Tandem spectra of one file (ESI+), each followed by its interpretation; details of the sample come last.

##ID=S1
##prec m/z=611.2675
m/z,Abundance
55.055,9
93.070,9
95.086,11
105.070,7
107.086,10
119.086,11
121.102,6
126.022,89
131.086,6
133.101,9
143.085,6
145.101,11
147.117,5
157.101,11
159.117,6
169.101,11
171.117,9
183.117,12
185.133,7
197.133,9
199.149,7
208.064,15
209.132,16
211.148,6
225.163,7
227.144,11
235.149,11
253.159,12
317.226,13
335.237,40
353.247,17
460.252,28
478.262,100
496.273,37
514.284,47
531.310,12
Ion C26H47N2O10S2+, likely [M+NH4]+ of C26H43NO10S2; structure open. Retention time: 5.2 min.
Possible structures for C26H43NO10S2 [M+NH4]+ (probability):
CC(CCC(=O)NCCS(=O)(=O)O)C1CCC2C3C(=O)CC4CC(OS(=O)(=O)O)CCC4(C)C3CC(O)C12C (in silico) (0.06)
CC(CCC(=O)NCCS(=O)(=O)O)C1CCC2C3C(OS(=O)(=O)O)CC4CC(=O)CCC4(C)C3CC(O)C12C (in silico) (0.04)
none of these (0.90)
Peak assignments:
55.055 C4H7+
93.070 C7H9+
95.086 C7H11+
105.070 C8H9+
107.086 C8H11+
119.086 C9H11+
121.102 C9H13+
126.022 C2H8NO3S+
131.086 C10H11+
133.101 C10H13+
143.085 C11H11+
145.101 C11H13+
147.117 C11H15+
157.101 C12H13+
159.117 C12H15+
169.101 C13H13+
171.117 C13H15+
183.117 C14H15+
185.133 C14H17+
197.133 C15H17+
199.149 C15H19+
208.064 C7H14NO4S+
211.148 C16H19+
225.163 C17H21+
227.144 C16H19O+
514.284 C26H44NO7S+ (loss of H3NO3S)
531.310 C26H47N2O7S+ (loss of SO3)

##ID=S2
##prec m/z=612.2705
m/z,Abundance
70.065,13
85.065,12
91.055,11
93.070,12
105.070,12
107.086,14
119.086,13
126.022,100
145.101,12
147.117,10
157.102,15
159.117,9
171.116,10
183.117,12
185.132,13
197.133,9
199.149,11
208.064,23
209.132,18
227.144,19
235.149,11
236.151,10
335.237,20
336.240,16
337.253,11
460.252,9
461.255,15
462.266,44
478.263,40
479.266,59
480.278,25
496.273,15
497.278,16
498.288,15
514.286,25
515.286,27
Ion C26H47N2O10S2+, likely [M+NH4]+ of C26H43NO10S2; structure open. The selected precursor is its M+1 isotope peak. Retention time: 5.1 min.

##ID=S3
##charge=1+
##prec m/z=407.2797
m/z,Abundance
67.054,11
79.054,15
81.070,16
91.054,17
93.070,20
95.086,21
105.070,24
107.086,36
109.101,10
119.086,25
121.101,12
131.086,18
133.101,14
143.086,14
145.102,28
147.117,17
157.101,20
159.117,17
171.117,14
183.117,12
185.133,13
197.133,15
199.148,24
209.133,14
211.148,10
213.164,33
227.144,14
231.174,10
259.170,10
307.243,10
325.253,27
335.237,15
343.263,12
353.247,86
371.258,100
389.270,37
Ion C24H39O5+, likely [M+H]+ of C24H38O5; structure open. Retention time: 5.2 min.
Possible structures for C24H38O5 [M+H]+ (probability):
CC(CCC(=O)O)C1CCC2C3C(=O)C(O)C4CC(O)CCC4(C)C3CCC12C (0.05)
3alpha,12beta-Dihydroxy-11-oxo-5beta-cholan-24-oic Acid, CC(CCC(=O)O)C1CCC2C3CCC4CC(O)CCC4(C)C3C(=O)C(O)C12C (0.04)
CC(CCC(=O)O)C1CCC2C3C(=O)CC4CC(O)CCC4(C)C3C(O)CC12C (0.03)
CC12CCC(O)CC1C(=O)CC1C2CCC2(C)C(C(CO)CCC(=O)O)CCC12 (in silico) (0.03)
none of these (0.85)
Peak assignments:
67.054 C5H7+
79.054 C6H7+
81.070 C6H9+
91.054 C7H7+
93.070 C7H9+
95.086 C7H11+
105.070 C8H9+
107.086 C8H11+
109.101 C8H13+
119.086 C9H11+
121.101 C9H13+
131.086 C10H11+
133.101 C10H13+
143.086 C11H11+
145.102 C11H13+
147.117 C11H15+
157.101 C12H13+
159.117 C12H15+
171.117 C13H15+
183.117 C14H15+
185.133 C14H17+
197.133 C15H17+
199.148 C15H19+
209.133 C16H17+ (loss of C8H22O5)
211.148 C16H19+ (loss of C8H20O5)
213.164 C16H21+ (loss of C8H18O5)
231.174 C16H23O+ (loss of C8H16O4)
259.170 C17H23O2+ (loss of C7H16O3)
307.243 C23H31+ (loss of CH8O5)
325.253 C23H33O+ (loss of CH6O4)
335.237 C24H31O+ (loss of H8O4)
343.263 C23H35O2+ (loss of CH2O2 + H2O)
353.247 C24H33O2+ (loss of 3 H2O)
371.258 C24H35O3+ (loss of 2 H2O)
389.270 C24H37O4+ (loss of H2O)

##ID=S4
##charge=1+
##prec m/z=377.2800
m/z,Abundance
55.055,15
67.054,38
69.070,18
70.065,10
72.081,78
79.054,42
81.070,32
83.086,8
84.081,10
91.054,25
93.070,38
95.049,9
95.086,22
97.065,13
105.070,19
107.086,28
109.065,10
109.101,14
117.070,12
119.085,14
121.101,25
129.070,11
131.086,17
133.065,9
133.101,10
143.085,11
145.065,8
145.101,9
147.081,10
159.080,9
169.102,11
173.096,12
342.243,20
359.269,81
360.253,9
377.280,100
Best ion formula, uncertain: C22H37N2O3+. A better scan would help confirm this. Retention time: 5.3 min.
Peak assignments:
55.055 C4H7+
67.054 C5H7+
69.070 C5H9+
70.065 C4H8N+
72.081 C4H10N+
79.054 C6H7+
81.070 C6H9+
83.086 C6H11+
84.081 C5H10N+
91.054 C7H7+
93.070 C7H9+
95.049 C6H7O+
95.086 C7H11+
97.065 C6H9O+
105.070 C8H9+
107.086 C8H11+
109.065 C7H9O+
109.101 C8H13+
117.070 C9H9+
119.085 C9H11+
121.101 C9H13+
129.070 C10H9+
131.086 C10H11+
133.065 C9H9O+
133.101 C10H13+
143.085 C11H11+
145.065 C10H9O+
145.101 C11H13+
147.081 C10H11O+
159.080 C11H11O+
169.102 C13H13+
173.096 C12H13O+
342.243 C22H32NO2+ (loss of H2O + NH3)
359.269 C22H35N2O2+ (loss of H2O)
360.253 C22H34NO3+ (loss of NH3)
377.280 C22H37N2O3+ precursor

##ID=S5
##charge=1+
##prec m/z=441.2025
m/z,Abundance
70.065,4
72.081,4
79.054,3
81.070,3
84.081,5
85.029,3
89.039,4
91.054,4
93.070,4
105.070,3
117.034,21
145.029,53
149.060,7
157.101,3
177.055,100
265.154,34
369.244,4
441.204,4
Likely Diferuloyl putrescine, COc1cc(C=CC(=O)NCCCCNC(=O)C=Cc2ccc(O)c(OC)c2)ccc1O (C24H28N2O6, [M+H]+). Likely class: Cinnamic acids and derivatives. Retention time: 5.2 min.
Possible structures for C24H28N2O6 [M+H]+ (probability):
Diferuloyl putrescine, COc1cc(C=CC(=O)NCCCCNC(=O)C=Cc2ccc(O)c(OC)c2)ccc1O (0.84)
none of these (0.16)
Peak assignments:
72.081 C4H10N+
84.081 C5H10N+
89.039 C7H5+
91.054 C7H7+ benzyl/tropylium
93.070 C7H9+
117.034 C8H5O+
145.029 C9H5O2+
149.060 C9H9O2+ from *C=Cc1ccc(O)c(OC)c1
177.055 C10H9O3+ feruloyl acylium
265.154 C14H21N2O3+ from *NCCCCNC(=O)C=Cc1ccc(O)c(OC)c1
441.204 C24H29N2O6+ precursor

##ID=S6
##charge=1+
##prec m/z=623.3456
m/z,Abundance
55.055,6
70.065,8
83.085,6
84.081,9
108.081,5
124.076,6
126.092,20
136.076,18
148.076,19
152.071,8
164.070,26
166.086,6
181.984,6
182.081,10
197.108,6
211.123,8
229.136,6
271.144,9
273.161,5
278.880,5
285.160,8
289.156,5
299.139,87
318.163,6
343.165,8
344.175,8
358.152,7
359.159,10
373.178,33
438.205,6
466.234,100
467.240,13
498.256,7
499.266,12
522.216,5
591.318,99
Ion C34H47N4O7+, likely [M+H]+ of C34H46N4O7; structure open. Retention time: 5.1 min.
Peak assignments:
55.055 C4H7+
70.065 C4H8N+
83.085 C6H11+
84.081 C5H10N+
108.081 C7H10N+
124.076 C7H10NO+
126.092 C7H12NO+
136.076 C8H10NO+
148.076 C9H10NO+
152.071 C8H10NO2+
164.070 C9H10NO2+
166.086 C9H12NO2+
182.081 C9H12NO3+
197.108 C13H13N2+
211.123 C14H15N2+
271.144 C16H19N2O2+
273.161 C16H21N2O2+
285.160 C17H21N2O2+
289.156 C16H21N2O3+
299.139 C17H19N2O3+
343.165 C19H23N2O4+
344.175 C22H22N3O+
359.159 C19H23N2O5+
373.178 C20H25N2O5+
466.234 C26H32N3O5+ (loss of C8H15NO2)
499.266 C27H37N3O6+•
591.318 C33H43N4O6+ (loss of CH4O)

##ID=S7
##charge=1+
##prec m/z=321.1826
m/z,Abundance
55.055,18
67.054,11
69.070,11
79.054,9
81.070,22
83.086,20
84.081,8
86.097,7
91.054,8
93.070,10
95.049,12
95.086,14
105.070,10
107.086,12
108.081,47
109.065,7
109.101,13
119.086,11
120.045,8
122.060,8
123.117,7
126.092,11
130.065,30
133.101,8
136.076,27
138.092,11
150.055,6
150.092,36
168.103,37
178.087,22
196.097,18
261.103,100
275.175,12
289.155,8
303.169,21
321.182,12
Best ion formula, uncertain: C17H25N2O4+. A better scan would help confirm this. Retention time: 5.2 min.
Peak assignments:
55.055 C4H7+
67.054 C5H7+
69.070 C5H9+
79.054 C6H7+
81.070 C6H9+
83.086 C6H11+
84.081 C5H10N+
86.097 C5H12N+
91.054 C7H7+
93.070 C7H9+
95.049 C6H7O+
95.086 C7H11+
105.070 C8H9+
107.086 C8H11+
108.081 C7H10N+
109.065 C7H9O+
109.101 C8H13+
119.086 C9H11+
120.045 C7H6NO+
122.060 C7H8NO+ (loss of C10H17NO3)
123.117 C9H15+ (loss of C8H10N2O4)
126.092 C7H12NO+ (loss of C10H13NO3)
130.065 C9H8N+ (loss of C8H17NO4)
133.101 C10H13+ (loss of C7H12N2O4)
136.076 C8H10NO+ (loss of C9H15NO3)
138.092 C8H12NO+ (loss of C9H13NO3)
150.055 C8H8NO2+ (loss of C9H17NO2)
150.092 C9H12NO+ (loss of C8H13NO3)
168.103 C9H14NO2+ (loss of C8H11NO2)
178.087 C10H12NO2+ (loss of C7H13NO2)
196.097 C10H14NO3+ (loss of C7H11NO)
275.175 C16H23N2O2+ (loss of CH2O2)
289.155 C16H21N2O3+ (loss of CH4O)
321.182 C17H25N2O4+ precursor

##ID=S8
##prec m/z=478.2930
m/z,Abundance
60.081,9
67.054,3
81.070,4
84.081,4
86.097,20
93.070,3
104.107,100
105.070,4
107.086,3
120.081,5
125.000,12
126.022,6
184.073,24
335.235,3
Ion C23H45NO7P+, likely [M+H]+ of C23H44NO7P; structure open. Likely class: Glycerophospholipids. Retention time: 5.3 min.
Peak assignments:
60.081 C3H10N+
86.097 C5H12N+
104.107 C5H14NO+
120.081 C8H10N+
125.000 C2H6O4P+
184.073 C5H15NO4P+

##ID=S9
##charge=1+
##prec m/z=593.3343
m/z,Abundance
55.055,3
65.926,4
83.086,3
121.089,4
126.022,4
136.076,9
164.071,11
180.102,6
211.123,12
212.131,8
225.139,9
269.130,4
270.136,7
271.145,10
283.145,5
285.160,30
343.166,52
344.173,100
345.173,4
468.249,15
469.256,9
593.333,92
Ion C33H45N4O6+, likely [M+H]+ of C33H44N4O6; structure open. Retention time: 5.2 min.
Possible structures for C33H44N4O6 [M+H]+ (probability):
CCC1=C(C)C(CC2=NC(=Cc3[nH]c(CC4NC(=O)C(C)C4CC)c(C)c3CCC(=O)O)C(CCC(=O)O)=C2C)NC1=O (in silico) (0.17)
none of these (0.83)
Peak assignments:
136.076 C8H10NO+
164.071 C9H10NO2+
180.102 C10H14NO2+
211.123 C14H15N2+
225.139 C15H17N2+
269.130 C16H17N2O2+
271.145 C16H19N2O2+
283.145 C17H19N2O2+
285.160 C17H21N2O2+
343.166 C19H23N2O4+
344.173 C19H24N2O4+•
468.249 C26H34N3O5+ (loss of C7H11NO)
593.333 C33H45N4O6+ precursor

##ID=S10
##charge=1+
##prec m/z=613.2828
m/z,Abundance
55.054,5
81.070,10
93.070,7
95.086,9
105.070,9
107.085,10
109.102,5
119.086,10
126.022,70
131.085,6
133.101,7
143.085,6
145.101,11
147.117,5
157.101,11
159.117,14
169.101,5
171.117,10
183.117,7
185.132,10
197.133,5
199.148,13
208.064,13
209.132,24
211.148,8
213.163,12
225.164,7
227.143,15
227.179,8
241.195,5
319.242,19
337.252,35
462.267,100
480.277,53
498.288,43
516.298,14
[M+NH4]+ of C26H45NO10S2; a weak lead is 3-Sulfocholyltaurine, CC(CCC(=O)NCCS(=O)(=O)O)C1CCC2C3C(O)CC4CC(OS(=O)(=O)O)CCC4(C)C3CC(O)C12C or something close to it. Retention time: 5.3 min.
Possible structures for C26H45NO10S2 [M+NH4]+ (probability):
3-Sulfocholyltaurine, CC(CCC(=O)NCCS(=O)(=O)O)C1CCC2C3C(O)CC4CC(OS(=O)(=O)O)CCC4(C)C3CC(O)C12C (0.26)
CC(CCC(=O)NCCS(=O)(=O)O)C1CCC2C3C(OS(=O)(=O)O)CC4CC(O)CCC4(C)C3CC(O)C12C (0.16)
none of these (0.58)
Peak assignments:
55.054 C4H7+
81.070 C6H9+
93.070 C7H9+
95.086 C7H11+
105.070 C8H9+
107.085 C8H11+
109.102 C8H13+
119.086 C9H11+
126.022 C2H8NO3S+
131.085 C10H11+
133.101 C10H13+
143.085 C11H11+
145.101 C11H13+
147.117 C11H15+
157.101 C12H13+
159.117 C12H15+
169.101 C13H13+
171.117 C13H15+
183.117 C14H15+
185.132 C14H17+
197.133 C15H17+
199.148 C15H19+
208.064 C7H14NO4S+
211.148 C16H19+
213.163 C16H21+
225.164 C17H21+
227.143 C16H19O+
227.179 C17H23+
241.195 C18H25+
516.298 C26H46NO7S+ (loss of H3NO3S)

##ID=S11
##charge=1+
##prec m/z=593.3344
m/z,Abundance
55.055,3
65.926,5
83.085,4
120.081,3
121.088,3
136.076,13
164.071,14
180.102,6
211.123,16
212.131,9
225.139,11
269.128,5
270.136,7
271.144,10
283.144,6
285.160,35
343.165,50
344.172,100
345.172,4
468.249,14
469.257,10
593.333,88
Ion C33H45N4O6+, likely [M+H]+ of C33H44N4O6; structure open. Retention time: 5.2 min.
Possible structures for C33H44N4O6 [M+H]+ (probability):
CCC1=C(C)C(CC2=NC(=Cc3[nH]c(CC4NC(=O)C(C)C4CC)c(C)c3CCC(=O)O)C(CCC(=O)O)=C2C)NC1=O (in silico) (0.17)
none of these (0.83)
Peak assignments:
83.085 C6H11+
136.076 C8H10NO+
164.071 C9H10NO2+
180.102 C10H14NO2+
211.123 C14H15N2+
225.139 C15H17N2+
269.128 C16H17N2O2+
271.144 C16H19N2O2+
283.144 C17H19N2O2+
285.160 C17H21N2O2+
343.165 C19H23N2O4+
344.172 C19H24N2O4+•
468.249 C26H34N3O5+ (loss of C7H11NO)
593.333 C33H45N4O6+ precursor

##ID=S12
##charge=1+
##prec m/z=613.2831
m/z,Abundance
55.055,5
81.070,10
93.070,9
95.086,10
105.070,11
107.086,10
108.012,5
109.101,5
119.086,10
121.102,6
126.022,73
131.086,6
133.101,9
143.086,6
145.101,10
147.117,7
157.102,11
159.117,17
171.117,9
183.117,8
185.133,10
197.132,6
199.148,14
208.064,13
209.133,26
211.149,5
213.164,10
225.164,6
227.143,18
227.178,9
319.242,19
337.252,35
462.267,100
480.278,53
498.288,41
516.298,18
[M+NH4]+ of C26H45NO10S2; a weak lead is 3-Sulfocholyltaurine, CC(CCC(=O)NCCS(=O)(=O)O)C1CCC2C3C(O)CC4CC(OS(=O)(=O)O)CCC4(C)C3CC(O)C12C or something close to it. Retention time: 5.2 min.
Possible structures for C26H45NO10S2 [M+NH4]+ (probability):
3-Sulfocholyltaurine, CC(CCC(=O)NCCS(=O)(=O)O)C1CCC2C3C(O)CC4CC(OS(=O)(=O)O)CCC4(C)C3CC(O)C12C (0.26)
CC(CCC(=O)NCCS(=O)(=O)O)C1CCC2C3C(OS(=O)(=O)O)CC4CC(O)CCC4(C)C3CC(O)C12C (0.16)
none of these (0.58)
Peak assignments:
55.055 C4H7+
81.070 C6H9+
93.070 C7H9+
95.086 C7H11+
105.070 C8H9+
107.086 C8H11+
108.012 C2H6NO2S+
109.101 C8H13+
119.086 C9H11+
121.102 C9H13+
126.022 C2H8NO3S+
131.086 C10H11+
133.101 C10H13+
143.086 C11H11+
145.101 C11H13+
147.117 C11H15+
157.102 C12H13+
159.117 C12H15+
171.117 C13H15+
183.117 C14H15+
185.133 C14H17+
197.132 C15H17+
199.148 C15H19+
208.064 C7H14NO4S+
211.149 C16H19+
213.164 C16H21+
225.164 C17H21+
227.143 C16H19O+
227.178 C17H23+
516.298 C26H46NO7S+ (loss of H3NO3S)

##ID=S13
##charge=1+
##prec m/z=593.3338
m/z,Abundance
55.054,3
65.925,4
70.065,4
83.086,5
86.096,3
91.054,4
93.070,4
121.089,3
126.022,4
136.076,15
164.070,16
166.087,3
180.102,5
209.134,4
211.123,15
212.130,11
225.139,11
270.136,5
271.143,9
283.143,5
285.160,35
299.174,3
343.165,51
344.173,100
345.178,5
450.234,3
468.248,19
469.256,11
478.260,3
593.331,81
Ion C33H45N4O6+, likely [M+H]+ of C33H44N4O6; structure open. Likely class: Tetrapyrroles and derivatives. Retention time: 5.3 min.
Possible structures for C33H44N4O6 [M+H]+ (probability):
CCC1=C(C)C(CC2=NC(=Cc3[nH]c(CC4NC(=O)C(C)C4CC)c(C)c3CCC(=O)O)C(CCC(=O)O)=C2C)NC1=O (in silico) (0.17)
none of these (0.83)
Peak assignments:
70.065 C4H8N+
83.086 C6H11+
93.070 C7H9+
136.076 C8H10NO+
164.070 C9H10NO2+
180.102 C10H14NO2+
211.123 C14H15N2+
212.130 C14H16N2+•
225.139 C15H17N2+
271.143 C16H19N2O2+
285.160 C17H21N2O2+
343.165 C19H23N2O4+
344.173 C19H24N2O4+•
468.248 C26H34N3O5+ (loss of C7H11NO)
469.256 C26H35N3O5+•
593.331 C33H45N4O6+ precursor

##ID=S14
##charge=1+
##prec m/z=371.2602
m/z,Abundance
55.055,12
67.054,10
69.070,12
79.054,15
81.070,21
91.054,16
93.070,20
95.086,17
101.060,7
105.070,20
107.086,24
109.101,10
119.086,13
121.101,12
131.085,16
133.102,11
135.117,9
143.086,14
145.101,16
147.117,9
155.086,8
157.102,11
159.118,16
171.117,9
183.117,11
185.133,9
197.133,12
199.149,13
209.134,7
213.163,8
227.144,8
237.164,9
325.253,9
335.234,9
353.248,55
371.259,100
Neutral losses: H2O to 353.248. Low-mass fragments fit 171.117 C13H15+, 159.118 C12H15+, 157.102 C12H13+, 155.086 C12H11+, 147.117 C11H15+, 145.101 C11H13+, 143.086 C11H11+, 135.117 C10H15+, 133.102 C10H13+, 131.085 C10H11+, 121.101 C9H13+, 119.086 C9H11+, 109.101 C8H13+, 107.086 C8H11+, 105.070 C8H9+, 101.060 C5H9O2+, 95.086 C7H11+, 93.070 C7H9+, 91.054 C7H7+, 81.070 C6H9+, 79.054 C6H7+, 69.070 C5H9+, 67.054 C5H7+, 55.055 C4H7+. No confident formula. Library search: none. Retention time: 5.2 min.

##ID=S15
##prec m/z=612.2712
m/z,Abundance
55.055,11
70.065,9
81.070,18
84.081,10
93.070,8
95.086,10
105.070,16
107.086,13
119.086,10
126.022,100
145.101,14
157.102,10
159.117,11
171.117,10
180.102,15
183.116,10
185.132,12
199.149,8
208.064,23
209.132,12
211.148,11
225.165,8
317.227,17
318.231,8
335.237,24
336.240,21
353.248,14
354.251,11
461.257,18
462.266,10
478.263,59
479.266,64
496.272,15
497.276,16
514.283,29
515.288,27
Ion C26H47N2O10S2+, likely [M+NH4]+ of C26H43NO10S2; structure open. The selected precursor is its M+1 isotope peak. Retention time: 5.2 min.

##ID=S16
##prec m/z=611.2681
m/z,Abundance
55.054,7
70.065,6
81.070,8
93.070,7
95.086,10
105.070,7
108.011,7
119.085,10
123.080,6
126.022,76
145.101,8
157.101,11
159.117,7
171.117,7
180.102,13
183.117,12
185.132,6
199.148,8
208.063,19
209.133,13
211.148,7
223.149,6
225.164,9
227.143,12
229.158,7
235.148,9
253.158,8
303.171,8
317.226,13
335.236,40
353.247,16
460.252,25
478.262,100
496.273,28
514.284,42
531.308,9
Ion C26H47N2O10S2+, likely [M+NH4]+ of C26H43NO10S2; structure open. Retention time: 5.2 min.
Possible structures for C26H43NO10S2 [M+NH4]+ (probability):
CC(CCC(=O)NCCS(=O)(=O)O)C1CCC2C3C(=O)CC4CC(OS(=O)(=O)O)CCC4(C)C3CC(O)C12C (in silico) (0.06)
CC(CCC(=O)NCCS(=O)(=O)O)C1CCC2C3C(OS(=O)(=O)O)CC4CC(=O)CCC4(C)C3CC(O)C12C (in silico) (0.04)
none of these (0.90)
Peak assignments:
55.054 C4H7+
70.065 C4H8N+
81.070 C6H9+
93.070 C7H9+
95.086 C7H11+
105.070 C8H9+
108.011 C2H6NO2S+
119.085 C9H11+
123.080 C8H11O+
126.022 C2H8NO3S+
145.101 C11H13+
157.101 C12H13+
159.117 C12H15+
171.117 C13H15+
180.102 C10H14NO2+
183.117 C14H15+
185.132 C14H17+
199.148 C15H19+
209.133 C16H17+
211.148 C16H19+
223.149 C17H19+
225.164 C17H21+
227.143 C16H19O+
229.158 C16H21O+
303.171 C17H23N2O3+
460.252 C22H38NO9+ (loss of C4H9NOS2)
514.284 C26H44NO7S+ (loss of H3NO3S)
531.308 C26H47N2O7S+ (loss of SO3)

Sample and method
Organism: Mus musculus
MS platform: Q Exactive
Study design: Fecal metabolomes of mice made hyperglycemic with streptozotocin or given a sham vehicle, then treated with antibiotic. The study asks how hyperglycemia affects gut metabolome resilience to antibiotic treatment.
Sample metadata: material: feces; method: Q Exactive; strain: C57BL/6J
Data set: Hyperglycemic Gut Antibiotic Resilience
Tags: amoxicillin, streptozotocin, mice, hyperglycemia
